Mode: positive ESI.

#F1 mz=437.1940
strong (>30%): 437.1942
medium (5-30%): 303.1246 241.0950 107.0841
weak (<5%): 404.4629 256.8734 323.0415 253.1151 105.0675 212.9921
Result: Ion formula probably C24H30NaO6+. This scan alone may not settle the call. Retention 6.1 min.

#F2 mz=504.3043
strong (>30%): 461.2634 [C21H43NaO7P+ loss of C2H5N] 462.2650
medium (5-30%): 341.3055 [C21H41O3+] 504.3077 [C23H48NNaO7P+ precursor] 120.9662 195.0073 462.3806 105.0675 109.1011 [C8H13+] 461.3297
Result: Tentatively the lipid LPE 18:0 (C23H48NO7P, [M+Na]+). Retention 7.3 min.

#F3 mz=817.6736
strong (>30%): 184.0740 [C5H15NO4P+]
medium (5-30%): 142.9556 371.1117 675.6505 [C40H88N2O3P+] 324.1539 531.0679 186.0749 [C8H12NO4+] 557.1436 756.5361 620.5076
Result: Tentatively the lipid SM 41:1;O3 (C46H93N2O7P, [M+H]+). This scan alone may not settle the call. Retention 7.7 min.

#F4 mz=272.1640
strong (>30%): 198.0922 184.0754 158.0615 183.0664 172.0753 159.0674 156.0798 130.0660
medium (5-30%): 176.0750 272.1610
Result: By mass alone: 130.0660 C9H8N+. Possible markers: 130.0660 (indole methylene). No confident formula. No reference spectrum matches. Retention 5.6 min.

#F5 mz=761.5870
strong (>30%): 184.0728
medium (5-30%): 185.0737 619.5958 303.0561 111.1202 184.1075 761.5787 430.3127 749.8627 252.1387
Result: Tentatively the lipid PC 34:1 (C42H82NO8P, [M+H]+). What was isolated is the M+1 isotope of that ion. Retention 7.2 min.

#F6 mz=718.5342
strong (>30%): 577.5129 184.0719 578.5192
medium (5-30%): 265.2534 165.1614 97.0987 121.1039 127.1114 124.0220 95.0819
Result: Ion formula probably C39H77NO8P+. Some main peaks are unassigned, so the spectrum may be mixed. Retention 7.5 min.

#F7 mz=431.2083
strong (>30%): 133.0651 [C9H9O+]
medium (5-30%): 134.0769 111.0471 103.0560 131.0002 105.0701 [C8H9+] 81.0393 185.1504 107.0862 [C8H11+] 340.9508
Result: Ion formula probably C24H31O7+. This scan alone may not settle the call. Retention 5.8 min.

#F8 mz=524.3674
strong (>30%): 184.0737 [C5H15NO4P+]
medium (5-30%): 341.3082 176.0178 155.0117 484.4326 487.2718 184.0347 124.9979 333.2241 369.2332
Result: Ion formula probably C26H55NO7P+. Retention 7.3 min.

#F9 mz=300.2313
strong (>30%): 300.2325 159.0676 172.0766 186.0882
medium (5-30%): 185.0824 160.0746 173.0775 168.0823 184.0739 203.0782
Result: Composition C20H30NO+; not identified further. This scan alone may not settle the call. Retention 7.1 min.

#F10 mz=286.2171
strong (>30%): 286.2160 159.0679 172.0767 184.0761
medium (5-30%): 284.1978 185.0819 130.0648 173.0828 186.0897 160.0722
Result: No confident formula. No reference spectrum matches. Retention 6.6 min.

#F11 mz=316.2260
strong (>30%): 159.0670 316.2270 [C20H30NO2+ precursor] 162.0530
medium (5-30%): 186.0910 [C12H12NO+] 160.0724 172.0743 [C11H10NO+] 188.0720 [C11H10NO2+] 173.0802 187.0973 186.1225
Result: Ion formula probably C20H30NO2+. Likely class: Quinolines and derivatives. Retention 7.0 min.

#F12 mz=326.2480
strong (>30%): 172.0758 [C11H10NO+] 326.2453 [C22H32NO+ precursor]
medium (5-30%): 159.0664 324.2303 173.0828 160.0729 121.0217 155.0266 118.9978 130.0643 [C9H8N+]
Result: Likely formula C22H31NO ([M+H]+, ion C22H32NO+). Likely class: Quinolines and derivatives. Retention 7.3 min.

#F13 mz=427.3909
strong (>30%): 324.3255 [C21H42NO+] 325.3318
medium (5-30%): 95.0859 [C7H11+] 324.3759 254.9180 119.0890 323.2772 320.3569 311.2538 275.9848
Result: Likely formula C25H50N2O3 ([M+H]+, ion C25H51N2O3+). Retention 7.4 min.
Chance of each structure for C25H50N2O3 [M+H]+: carboxymethyl-dimethyl-[3-(octadecanoylamino)propyl]azanium, CCCCCCCCCCCCCCCCCC(=O)NCCC[N+](C)(C)CC(=O)[O-] 38%; CC(C)CCCCCCCCCCCCCCC(=O)NCCC[N+](C)(C)CC(=O)[O-] 8%; something else 54%

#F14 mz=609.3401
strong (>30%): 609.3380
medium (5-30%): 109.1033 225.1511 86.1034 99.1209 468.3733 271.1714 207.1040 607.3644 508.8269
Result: Ion formula probably C34H50NaO8+. Another ion of the same compound would help confirm this. Retention 7.8 min.

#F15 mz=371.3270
strong (>30%): 268.2646 [C17H34NO+] 269.2637
medium (5-30%): 268.3065 188.9236 152.0464 242.7492 93.0711 [C7H9+] 147.1185 189.0903 211.2032
Result: Ion formula probably C21H43N2O3+. This scan alone may not settle the call. Retention 6.1 min.

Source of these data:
Source given for the study: Homo sapiens
Acquired on: maXis
Preparation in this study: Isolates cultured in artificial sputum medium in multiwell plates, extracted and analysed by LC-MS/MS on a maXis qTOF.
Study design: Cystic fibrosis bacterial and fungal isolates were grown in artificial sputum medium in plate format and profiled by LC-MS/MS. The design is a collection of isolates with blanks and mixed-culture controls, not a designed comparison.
Medium: artificial sputum medium
Material: culture
Data set: CF Strains ASM Media
